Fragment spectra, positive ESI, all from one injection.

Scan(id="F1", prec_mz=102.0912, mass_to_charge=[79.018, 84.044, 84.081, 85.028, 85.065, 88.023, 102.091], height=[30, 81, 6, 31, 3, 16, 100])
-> Ion formula C5H12NO+; adduct and structure open. It comes off at 1.0 min.

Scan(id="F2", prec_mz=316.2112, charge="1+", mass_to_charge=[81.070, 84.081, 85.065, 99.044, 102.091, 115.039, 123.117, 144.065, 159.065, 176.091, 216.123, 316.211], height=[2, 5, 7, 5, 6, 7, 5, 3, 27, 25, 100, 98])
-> [M+H]+ of C16H29NO5; best candidate, uncertain: COC(=O)CCC(=O)OCCN1C(C)(C)CC(O)CC1(C)C. It comes off at 1.0 min.
Structure candidates for C16H29NO5 [M+H]+, most likely first: COC(=O)CCC(=O)OCCN1C(C)(C)CC(O)CC1(C)C 66%; C=C(CC(=O)OC)OOCCN1C(C)(C)CC(O)CC1(C)C 6%; COC(=O)CCC(=O)OCCN1C(C)(C)CCC(O)C1(C)C 3%; something else 25%
Assigned peaks: m/z 316.211 C16H30NO5+ (precursor); m/z 216.123 C10H18NO4+ (C6H12O lost); m/z 176.091 C7H14NO4+ (C9H16O lost); m/z 159.065 C7H11O4+ (C9H19NO lost); m/z 123.117 C9H15+ (C7H15NO5 lost); m/z 115.039 C5H7O3+; m/z 102.091 C5H12NO+; m/z 99.044 C5H7O2+; m/z 85.065 C5H9O+; m/z 84.081 C5H10N+

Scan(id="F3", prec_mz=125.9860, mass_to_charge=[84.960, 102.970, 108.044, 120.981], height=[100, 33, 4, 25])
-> Likely calcium adduct ion: CaC3H4NO2+. It comes off at 1.1 min.

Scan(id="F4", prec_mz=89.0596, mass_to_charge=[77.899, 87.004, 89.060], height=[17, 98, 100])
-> Ion formula C4H9O2+; adduct and structure open. This scan alone may not settle the call. It comes off at 1.1 min.

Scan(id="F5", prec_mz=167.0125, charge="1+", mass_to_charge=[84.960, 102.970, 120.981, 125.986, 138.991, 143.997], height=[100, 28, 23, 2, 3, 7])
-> Likely inorganic or metal-containing ion. It comes off at 1.1 min.

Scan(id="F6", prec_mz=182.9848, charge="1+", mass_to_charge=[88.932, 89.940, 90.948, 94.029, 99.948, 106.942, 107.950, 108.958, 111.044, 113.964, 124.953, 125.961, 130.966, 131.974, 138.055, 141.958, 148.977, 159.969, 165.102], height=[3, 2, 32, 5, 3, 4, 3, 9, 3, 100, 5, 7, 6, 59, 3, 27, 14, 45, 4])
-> Likely iron adduct ion: FeC5H7N2O2+. It comes off at 1.1 min.

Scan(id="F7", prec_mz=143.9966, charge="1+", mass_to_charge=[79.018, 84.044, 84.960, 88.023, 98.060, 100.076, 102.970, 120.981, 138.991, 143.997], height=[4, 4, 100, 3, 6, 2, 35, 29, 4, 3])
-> Likely calcium adduct ion: CaC3H6NO3+. It comes off at 1.1 min.

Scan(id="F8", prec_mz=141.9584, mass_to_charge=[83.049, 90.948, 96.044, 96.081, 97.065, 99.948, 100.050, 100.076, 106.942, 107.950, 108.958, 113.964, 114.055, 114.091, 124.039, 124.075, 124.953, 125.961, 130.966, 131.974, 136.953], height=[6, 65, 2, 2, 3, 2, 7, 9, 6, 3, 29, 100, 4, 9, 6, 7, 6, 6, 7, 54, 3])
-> Likely iron adduct ion: FeC3H4NO2+. It comes off at 1.1 min.

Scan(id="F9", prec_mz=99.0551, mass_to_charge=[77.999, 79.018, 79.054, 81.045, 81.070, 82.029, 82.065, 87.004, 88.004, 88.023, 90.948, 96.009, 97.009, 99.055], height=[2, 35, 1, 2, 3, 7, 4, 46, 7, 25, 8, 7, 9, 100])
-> Ion formula C4H7N2O+; adduct and structure open. This scan alone may not settle the call. It comes off at 1.1 min.

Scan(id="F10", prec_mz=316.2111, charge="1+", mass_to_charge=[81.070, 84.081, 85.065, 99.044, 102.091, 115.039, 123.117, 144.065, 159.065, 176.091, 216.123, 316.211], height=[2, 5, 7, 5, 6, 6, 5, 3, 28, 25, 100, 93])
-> [M+H]+ of C16H29NO5; best candidate, uncertain: COC(=O)CCC(=O)OCCN1C(C)(C)CC(O)CC1(C)C. It comes off at 1.1 min.
Structure candidates for C16H29NO5 [M+H]+, most likely first: COC(=O)CCC(=O)OCCN1C(C)(C)CC(O)CC1(C)C 66%; C=C(CC(=O)OC)OOCCN1C(C)(C)CC(O)CC1(C)C 6%; COC(=O)CCC(=O)OCCN1C(C)(C)CCC(O)C1(C)C 3%; something else 25%
Assigned peaks: m/z 316.211 C16H30NO5+ (precursor); m/z 216.123 C10H18NO4+ (C6H12O lost); m/z 176.091 C7H14NO4+ (C9H16O lost); m/z 159.065 C7H11O4+ (C9H19NO lost); m/z 123.117 C9H15+ (C7H15NO5 lost); m/z 115.039 C5H7O3+; m/z 102.091 C5H12NO+; m/z 99.044 C5H7O2+; m/z 85.065 C5H9O+; m/z 84.081 C5H10N+

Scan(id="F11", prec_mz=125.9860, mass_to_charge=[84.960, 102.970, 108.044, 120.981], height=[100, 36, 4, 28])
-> Likely calcium adduct ion: CaC3H4NO2+. It comes off at 1.2 min.

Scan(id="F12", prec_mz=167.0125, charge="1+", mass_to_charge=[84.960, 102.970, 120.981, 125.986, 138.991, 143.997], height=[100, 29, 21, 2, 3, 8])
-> Likely inorganic or metal-containing ion. It comes off at 1.2 min.

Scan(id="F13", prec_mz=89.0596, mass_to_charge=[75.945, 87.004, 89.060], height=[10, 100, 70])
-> Best ion formula, uncertain: C4H9O2+. This scan alone may not settle the call. It comes off at 1.2 min.

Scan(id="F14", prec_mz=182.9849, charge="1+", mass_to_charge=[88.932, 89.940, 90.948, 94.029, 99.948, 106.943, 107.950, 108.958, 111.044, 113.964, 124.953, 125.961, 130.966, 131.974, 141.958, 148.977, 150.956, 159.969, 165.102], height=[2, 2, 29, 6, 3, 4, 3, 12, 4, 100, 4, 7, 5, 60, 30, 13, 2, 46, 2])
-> Likely iron adduct ion: FeC5H7N2O2+. It comes off at 1.2 min.

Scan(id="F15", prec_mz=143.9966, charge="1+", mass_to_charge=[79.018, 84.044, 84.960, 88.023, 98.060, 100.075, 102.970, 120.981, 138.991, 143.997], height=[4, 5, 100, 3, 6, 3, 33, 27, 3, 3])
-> Likely calcium adduct ion: CaC3H6NO3+. It comes off at 1.2 min.

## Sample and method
Organism: Homo sapiens
Instrument: Q Exactive
Sample: method: C18 reverse phase, ESI positive, Q Exactive; material: tooth powder; extract: methanol-water (1:1); clinical group: no disease reported
Title: phase2 1000 teeth
